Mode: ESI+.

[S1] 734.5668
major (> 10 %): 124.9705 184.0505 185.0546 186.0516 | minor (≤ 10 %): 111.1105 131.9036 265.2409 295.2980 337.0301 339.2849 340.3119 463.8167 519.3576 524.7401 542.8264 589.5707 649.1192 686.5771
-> Best ion formula, uncertain: C40H81NO8P+. RT = 456 s.
Peak assignments: 186.0516: C4H13NO5P+; 295.2980: C20H39O+

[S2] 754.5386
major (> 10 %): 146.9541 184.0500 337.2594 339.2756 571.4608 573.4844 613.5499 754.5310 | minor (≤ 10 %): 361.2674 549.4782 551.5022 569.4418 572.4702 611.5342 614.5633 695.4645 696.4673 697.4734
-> Tentative formulas, best first: C40H78NNaO8P+, score 0.08. RT = 356 s

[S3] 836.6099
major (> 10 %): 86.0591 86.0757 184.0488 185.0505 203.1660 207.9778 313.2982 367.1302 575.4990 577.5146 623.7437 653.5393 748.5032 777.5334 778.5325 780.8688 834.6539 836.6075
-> Neutral losses: C3H9N to 777.5334. RT = 355 s

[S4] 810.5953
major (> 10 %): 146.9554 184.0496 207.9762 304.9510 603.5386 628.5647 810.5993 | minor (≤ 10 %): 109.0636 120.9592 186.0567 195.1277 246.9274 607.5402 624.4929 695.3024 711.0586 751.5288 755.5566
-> Best ion formula, uncertain: C46H85NO8P+. This scan alone may not settle the call. RT = 303 s.
Peak assignments: 207.9762: C5H5O7P+•; 603.5386: C39H71O4+; 607.5402: C35H76O5P+; 624.4929: C33H71NO7P+; 628.5647: C41H74NO3+; 751.5288: C43H76O8P+; 755.5566: C43H80O8P+; 810.5993: C46H85NO8P+ (precursor)

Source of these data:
Mass spectrometer: maXis
Method: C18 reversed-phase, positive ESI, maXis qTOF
Run type: pooled QC
Study: Cross Sectional CF Sputum Samples
